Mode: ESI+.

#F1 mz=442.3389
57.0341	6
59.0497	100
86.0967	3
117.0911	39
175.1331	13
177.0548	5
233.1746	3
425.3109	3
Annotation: Likely PPG (7), CC(O)COC(C)COC(C)COC(C)COC(C)COC(C)COC(C)CO (C21H44O8, [M+NH4]+). Likely class: Organooxygen compounds. Confidence 0.85. Elutes at 219 s.
Ranked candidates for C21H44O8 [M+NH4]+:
  PPG (7), CC(O)COC(C)COC(C)COC(C)COC(C)COC(C)COC(C)CO: 0.85
  CC(O)COCC(C)OCC(C)OCC(C)OCC(C)OCC(C)OCC(C)O: 0.03
  none of these: 0.12
Peaks:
  57.0341 C3H5O+
  59.0497 C3H7O+
  117.0911 C6H13O2+
  175.1331 C9H19O3+

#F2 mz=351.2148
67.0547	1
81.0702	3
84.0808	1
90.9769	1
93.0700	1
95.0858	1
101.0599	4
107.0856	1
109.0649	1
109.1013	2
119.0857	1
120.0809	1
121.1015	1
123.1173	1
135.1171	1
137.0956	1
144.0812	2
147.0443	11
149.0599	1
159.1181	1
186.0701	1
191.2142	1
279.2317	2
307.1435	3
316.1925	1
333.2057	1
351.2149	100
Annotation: Best ion formula, uncertain: C20H31O5+. This scan alone may not settle the call. Confidence 0.71. Elutes at 220 s.
Peaks:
  67.0547 C5H7+
  81.0702 C6H9+
  93.0700 C7H9+
  95.0858 C7H11+
  101.0599 C5H9O2+
  107.0856 C8H11+
  109.0649 C7H9O+
  109.1013 C8H13+
  119.0857 C9H11+
  121.1015 C9H13+
  123.1173 C9H15+
  135.1171 C10H15+
  137.0956 C9H13O+
  147.0443 C9H7O2+
  149.0599 C9H9O2+
  279.2317 C18H31O2+
  333.2057 C20H29O4+
  351.2149 precursor

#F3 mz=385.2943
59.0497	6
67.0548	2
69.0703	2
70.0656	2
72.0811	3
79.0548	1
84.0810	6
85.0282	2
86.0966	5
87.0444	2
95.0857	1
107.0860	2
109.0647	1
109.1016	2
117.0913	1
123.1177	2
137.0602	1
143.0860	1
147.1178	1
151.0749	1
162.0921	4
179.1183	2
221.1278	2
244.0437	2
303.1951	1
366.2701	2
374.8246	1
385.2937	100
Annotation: Fragments with one fitting formula: 147.1178 C11H15+, 143.0860 C11H11+, 123.1177 C9H15+, 109.1016 C8H13+, 107.0860 C8H11+, 95.0857 C7H11+, 87.0444 C4H7O2+, 86.0966 C5H12N+, 85.0282 C4H5O2+, 84.0810 C5H10N+, 79.0548 C6H7+, 72.0811 C4H10N+, 70.0656 C4H8N+, 69.0703 C5H9+, 67.0548 C5H7+, 59.0497 C3H7O+. Commonly read as 86.0966 (leucine or isoleucine immonium), 84.0810 (lysine or pipecolate immonium), 70.0656 (proline immonium), though other structures fit. Elutes at 219 s.

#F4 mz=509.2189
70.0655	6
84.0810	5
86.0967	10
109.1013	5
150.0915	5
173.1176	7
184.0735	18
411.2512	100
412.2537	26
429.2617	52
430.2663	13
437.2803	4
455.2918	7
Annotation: Losses from the precursor: SO3 to 429.2617. Fragments with one fitting formula: 86.0967 C5H12N+, 84.0810 C5H10N+, 70.0655 C4H8N+. Elutes at 219 s.

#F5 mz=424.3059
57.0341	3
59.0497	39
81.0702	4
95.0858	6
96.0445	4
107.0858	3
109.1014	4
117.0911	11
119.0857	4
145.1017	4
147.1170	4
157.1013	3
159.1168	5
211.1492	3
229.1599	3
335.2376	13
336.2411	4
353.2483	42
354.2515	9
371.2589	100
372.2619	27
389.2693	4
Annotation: Likely 3-Dehydrocholic acid, CC(CCC(=O)O)C1CCC2C3C(O)CC4CC(=O)CCC4(C)C3CC(O)C12C or a close isomer (C24H38O5, [M+NH4]+). Likely class: Steroids and steroid derivatives. Confidence 0.85. Elutes at 219 s.
Ranked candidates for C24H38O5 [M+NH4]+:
  3-Dehydrocholic acid, CC(CCC(=O)O)C1CCC2C3C(O)CC4CC(=O)CCC4(C)C3CC(O)C12C: 0.28
  none of these: 0.72
Peaks:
  59.0497 C3H7O+
  95.0858 C7H11+
  109.1014 C8H13+
  117.0911 C6H13O2+
  119.0857 C9H11+
  145.1017 C11H13+
  159.1168 C12H15+
  335.2376 C24H31O+
  353.2483 C24H33O2+
  371.2589 C24H35O3+

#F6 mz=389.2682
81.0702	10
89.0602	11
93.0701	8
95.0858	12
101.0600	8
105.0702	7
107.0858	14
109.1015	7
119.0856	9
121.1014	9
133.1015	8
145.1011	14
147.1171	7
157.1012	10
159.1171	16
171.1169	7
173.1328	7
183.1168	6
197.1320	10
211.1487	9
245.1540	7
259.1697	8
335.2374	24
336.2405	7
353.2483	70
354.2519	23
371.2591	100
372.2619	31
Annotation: [M+H-2H2O]+ of C24H40O6; a weak lead is 2b-Hydroxycholate, CC(CCC(=O)O)C1CCC2C3C(O)CC4CC(O)C(O)CC4(C)C3CC(O)C12C or something close to it. Likely class: Steroids and steroid derivatives. Confidence 0.59. Elutes at 218 s.
Peaks:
  81.0702 C6H9+
  93.0701 C7H9+
  95.0858 C7H11+
  101.0600 C5H9O2+
  105.0702 C8H9+
  107.0858 C8H11+
  109.1015 C8H13+
  119.0856 C9H11+
  121.1014 C9H13+
  133.1015 C10H13+
  145.1011 C11H13+
  147.1171 C11H15+
  157.1012 C12H13+
  159.1171 C12H15+
  171.1169 C13H15+
  173.1328 C13H17+
  183.1168 C14H15+
  197.1320 C15H17+
  211.1487 C16H19+
  245.1540 C16H21O2+
  259.1697 C17H23O2+
  335.2374 C24H31O+
  353.2483 C24H33O2+
  371.2591 C24H35O3+

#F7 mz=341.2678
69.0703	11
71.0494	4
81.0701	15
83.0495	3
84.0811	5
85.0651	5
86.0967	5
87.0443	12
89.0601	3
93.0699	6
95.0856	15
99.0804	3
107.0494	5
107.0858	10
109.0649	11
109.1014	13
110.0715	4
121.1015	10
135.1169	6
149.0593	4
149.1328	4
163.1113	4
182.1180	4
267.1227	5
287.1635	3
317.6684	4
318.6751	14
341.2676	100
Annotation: Fragments with one fitting formula: 149.1328 C11H17+, 135.1169 C10H15+, 121.1015 C9H13+, 109.1014 C8H13+, 107.0858 C8H11+, 95.0856 C7H11+, 93.0699 C7H9+, 89.0601 C4H9O2+, 87.0443 C4H7O2+, 86.0967 C5H12N+, 84.0811 C5H10N+, 83.0495 C5H7O+, 81.0701 C6H9+, 69.0703 C5H9+. Commonly read as 89.0601 (polyethylene glycol unit), 86.0967 (leucine or isoleucine immonium), 84.0811 (lysine or pipecolate immonium), though other structures fit. Elutes at 219 s.

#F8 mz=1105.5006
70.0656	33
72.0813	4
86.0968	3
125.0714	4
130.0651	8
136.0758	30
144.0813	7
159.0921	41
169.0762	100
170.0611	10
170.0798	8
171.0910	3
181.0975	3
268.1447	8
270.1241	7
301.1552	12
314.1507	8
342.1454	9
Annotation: Fragments with one fitting formula: 144.0813 C10H10N+, 130.0651 C9H8N+, 70.0656 C4H8N+. Commonly read as 70.0656 (proline immonium), though other structures fit. Elutes at 220 s.

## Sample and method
Sample origin: Mus musculus
Instrument: QExactive
Preparation in this study: Fecal pellets dried, homogenized, extracted with 50% methanol, resuspended in 50:50 methanol/water. UHPLC Kinetex C18 with water/acetonitrile 0.1% formic acid gradient, Q Exactive, positive mode, data-dependent MS2.
Study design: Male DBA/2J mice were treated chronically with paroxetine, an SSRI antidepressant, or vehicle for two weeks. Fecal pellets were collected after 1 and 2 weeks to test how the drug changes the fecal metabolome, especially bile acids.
Time: 1 week
Strain: DBA/2J
Material: feces
Project: Mouse Paroxetine administration
